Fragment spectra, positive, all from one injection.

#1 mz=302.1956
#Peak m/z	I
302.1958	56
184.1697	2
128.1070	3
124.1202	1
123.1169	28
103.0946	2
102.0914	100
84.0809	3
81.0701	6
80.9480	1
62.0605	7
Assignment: Tentatively CC1(C)CC(OC(=O)CCC(=O)O)CC(C)(C)N1CCO (C15H27NO5, [M+H]+). RT 46 s.
Possible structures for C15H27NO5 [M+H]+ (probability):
- CC1(C)CC(OC(=O)CCC(=O)O)CC(C)(C)N1CCO 0.66
- CC1(C)CC(O)CC(C)(C)N1CCOC(=O)CCC(=O)O 0.05
- CCON1C(C)(C)CC(OC(=O)CCC(=O)O)CC1(C)C 0.04
- CC(O)N1C(C)(C)CC(OC(=O)CCC(=O)O)CC1(C)C 0.03
- other 0.22

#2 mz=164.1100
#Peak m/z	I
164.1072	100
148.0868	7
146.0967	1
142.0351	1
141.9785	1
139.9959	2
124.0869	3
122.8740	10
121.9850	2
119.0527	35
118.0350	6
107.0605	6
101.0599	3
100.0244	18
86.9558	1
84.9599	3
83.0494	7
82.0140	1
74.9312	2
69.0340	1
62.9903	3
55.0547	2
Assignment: Best ion formula, uncertain: C10H14NO+. RT 33 s.

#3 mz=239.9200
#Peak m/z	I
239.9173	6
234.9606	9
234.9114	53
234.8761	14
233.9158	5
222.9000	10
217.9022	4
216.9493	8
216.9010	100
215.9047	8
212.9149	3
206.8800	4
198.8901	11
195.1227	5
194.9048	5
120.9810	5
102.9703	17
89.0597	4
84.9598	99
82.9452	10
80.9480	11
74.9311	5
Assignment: Likely inorganic or metal-containing ion. RT 32 s.

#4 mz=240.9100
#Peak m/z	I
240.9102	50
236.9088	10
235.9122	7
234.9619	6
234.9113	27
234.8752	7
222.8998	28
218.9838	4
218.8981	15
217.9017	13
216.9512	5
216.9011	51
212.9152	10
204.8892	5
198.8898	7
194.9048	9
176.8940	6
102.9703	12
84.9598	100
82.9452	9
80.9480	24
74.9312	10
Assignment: Likely inorganic or metal-containing ion. RT 32 s.

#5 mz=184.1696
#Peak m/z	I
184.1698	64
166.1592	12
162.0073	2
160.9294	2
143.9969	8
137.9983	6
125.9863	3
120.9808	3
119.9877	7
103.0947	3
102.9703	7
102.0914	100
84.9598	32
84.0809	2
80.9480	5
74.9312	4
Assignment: C11H22NO+; most likely C11H21NO as [M+H]+. No structure assigned. RT 36 s.

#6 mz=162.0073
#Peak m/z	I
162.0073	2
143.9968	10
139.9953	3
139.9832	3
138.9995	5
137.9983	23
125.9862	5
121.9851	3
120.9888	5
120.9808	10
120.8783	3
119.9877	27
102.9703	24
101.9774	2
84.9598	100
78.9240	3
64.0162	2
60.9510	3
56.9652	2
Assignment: Likely inorganic or metal-containing ion. RT 32 s.

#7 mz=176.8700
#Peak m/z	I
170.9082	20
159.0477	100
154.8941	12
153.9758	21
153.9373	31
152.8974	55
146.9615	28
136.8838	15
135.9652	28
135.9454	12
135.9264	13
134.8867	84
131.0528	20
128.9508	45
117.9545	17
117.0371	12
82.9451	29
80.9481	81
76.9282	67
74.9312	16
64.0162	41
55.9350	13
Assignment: Likely inorganic or metal-containing ion. RT 41 s.

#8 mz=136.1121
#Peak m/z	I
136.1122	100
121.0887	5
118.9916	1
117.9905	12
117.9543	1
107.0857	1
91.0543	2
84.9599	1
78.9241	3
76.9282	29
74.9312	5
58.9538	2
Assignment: Composition C9H14N+; not identified further. RT 46 s.

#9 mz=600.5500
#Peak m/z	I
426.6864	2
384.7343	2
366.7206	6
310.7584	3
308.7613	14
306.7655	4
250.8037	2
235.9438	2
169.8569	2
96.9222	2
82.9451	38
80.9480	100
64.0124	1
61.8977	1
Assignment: Likely inorganic or metal-containing ion. RT 34 s.

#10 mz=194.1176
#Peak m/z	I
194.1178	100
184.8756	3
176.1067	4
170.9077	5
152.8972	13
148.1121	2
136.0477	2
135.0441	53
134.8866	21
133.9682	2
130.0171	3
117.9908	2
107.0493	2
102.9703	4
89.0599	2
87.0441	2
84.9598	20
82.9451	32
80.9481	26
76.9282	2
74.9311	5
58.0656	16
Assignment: Composition C11H16NO2+; not identified further. RT 40 s.

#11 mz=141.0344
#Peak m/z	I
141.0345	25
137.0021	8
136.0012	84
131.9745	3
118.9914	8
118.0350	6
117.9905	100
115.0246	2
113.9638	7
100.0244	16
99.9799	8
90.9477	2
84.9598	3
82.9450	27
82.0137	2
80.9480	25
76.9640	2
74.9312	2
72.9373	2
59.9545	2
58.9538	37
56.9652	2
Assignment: Composition C5H10NaOS+; not identified further. Another ion of the same compound would help confirm this. Some main peaks are unassigned, so the spectrum may be mixed. RT 35 s.

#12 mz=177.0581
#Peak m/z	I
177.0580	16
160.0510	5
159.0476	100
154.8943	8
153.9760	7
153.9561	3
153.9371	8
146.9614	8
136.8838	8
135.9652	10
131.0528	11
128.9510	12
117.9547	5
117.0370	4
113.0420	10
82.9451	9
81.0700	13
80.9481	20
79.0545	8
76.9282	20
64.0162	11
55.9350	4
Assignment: Best ion formula, uncertain: C7H13O3S+. RT 42 s.

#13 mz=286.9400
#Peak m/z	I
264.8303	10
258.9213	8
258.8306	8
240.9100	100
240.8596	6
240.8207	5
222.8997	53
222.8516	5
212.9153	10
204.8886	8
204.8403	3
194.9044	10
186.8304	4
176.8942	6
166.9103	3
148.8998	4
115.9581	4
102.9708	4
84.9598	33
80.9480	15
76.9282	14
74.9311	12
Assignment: Likely inorganic or metal-containing ion. RT 34 s.

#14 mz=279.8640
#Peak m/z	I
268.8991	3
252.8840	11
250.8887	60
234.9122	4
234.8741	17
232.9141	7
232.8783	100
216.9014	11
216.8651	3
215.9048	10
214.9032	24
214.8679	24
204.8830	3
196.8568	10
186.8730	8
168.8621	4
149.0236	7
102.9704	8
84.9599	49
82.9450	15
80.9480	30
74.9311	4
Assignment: Likely inorganic or metal-containing ion. RT 35 s.

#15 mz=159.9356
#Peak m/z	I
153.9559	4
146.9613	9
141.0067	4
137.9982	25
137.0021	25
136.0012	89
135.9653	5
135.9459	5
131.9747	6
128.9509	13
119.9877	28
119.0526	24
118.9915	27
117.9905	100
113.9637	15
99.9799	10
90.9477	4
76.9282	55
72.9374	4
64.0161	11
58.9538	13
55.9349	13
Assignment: Likely inorganic or metal-containing ion. RT 35 s.

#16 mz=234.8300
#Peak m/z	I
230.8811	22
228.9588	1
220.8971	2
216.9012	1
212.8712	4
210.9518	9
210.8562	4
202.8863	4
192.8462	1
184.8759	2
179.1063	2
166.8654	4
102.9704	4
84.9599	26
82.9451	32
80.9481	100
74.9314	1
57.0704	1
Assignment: Likely inorganic or metal-containing ion. RT 44 s.

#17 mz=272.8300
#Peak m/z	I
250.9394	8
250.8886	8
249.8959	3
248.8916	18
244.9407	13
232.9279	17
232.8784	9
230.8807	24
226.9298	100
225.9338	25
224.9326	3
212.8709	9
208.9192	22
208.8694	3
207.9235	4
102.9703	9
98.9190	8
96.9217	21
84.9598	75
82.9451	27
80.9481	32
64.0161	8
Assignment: Likely inorganic or metal-containing ion. RT 33 s.

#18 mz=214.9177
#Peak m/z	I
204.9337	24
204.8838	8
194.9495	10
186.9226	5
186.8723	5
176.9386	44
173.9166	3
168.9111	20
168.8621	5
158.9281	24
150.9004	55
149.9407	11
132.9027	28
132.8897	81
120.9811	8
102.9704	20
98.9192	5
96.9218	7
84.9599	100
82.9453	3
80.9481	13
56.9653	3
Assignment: Likely inorganic or metal-containing ion. RT 41 s.

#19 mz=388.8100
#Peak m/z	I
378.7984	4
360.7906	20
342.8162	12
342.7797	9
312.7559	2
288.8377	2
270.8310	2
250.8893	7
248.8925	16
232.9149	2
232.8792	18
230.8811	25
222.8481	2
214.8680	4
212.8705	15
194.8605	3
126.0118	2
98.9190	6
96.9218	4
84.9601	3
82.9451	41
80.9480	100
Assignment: Likely inorganic or metal-containing ion. RT 37 s.

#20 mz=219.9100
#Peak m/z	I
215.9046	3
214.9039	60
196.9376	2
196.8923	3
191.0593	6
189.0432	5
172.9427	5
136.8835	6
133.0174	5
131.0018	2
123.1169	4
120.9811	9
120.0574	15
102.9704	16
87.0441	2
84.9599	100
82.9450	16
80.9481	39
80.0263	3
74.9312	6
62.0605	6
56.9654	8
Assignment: Likely inorganic or metal-containing ion. RT 39 s.

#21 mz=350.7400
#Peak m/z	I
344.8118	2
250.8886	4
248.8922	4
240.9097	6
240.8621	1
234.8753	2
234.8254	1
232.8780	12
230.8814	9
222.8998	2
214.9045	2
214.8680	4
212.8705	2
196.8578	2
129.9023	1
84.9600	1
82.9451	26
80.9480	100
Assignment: Likely inorganic or metal-containing ion. RT 43 s.

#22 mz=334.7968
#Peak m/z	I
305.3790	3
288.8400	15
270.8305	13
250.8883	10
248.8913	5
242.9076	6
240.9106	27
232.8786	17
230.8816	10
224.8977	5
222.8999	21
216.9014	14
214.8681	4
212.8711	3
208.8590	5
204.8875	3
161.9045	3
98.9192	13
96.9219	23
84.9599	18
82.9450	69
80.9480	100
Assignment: Likely inorganic or metal-containing ion. RT 34 s.

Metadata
Source given for the study: environmental samples
Acquired on: Q Exactive
Preparation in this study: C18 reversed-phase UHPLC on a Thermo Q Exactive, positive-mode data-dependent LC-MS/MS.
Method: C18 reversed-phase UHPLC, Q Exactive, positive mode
Dataset: EMP 500 Metabolomics
Tags: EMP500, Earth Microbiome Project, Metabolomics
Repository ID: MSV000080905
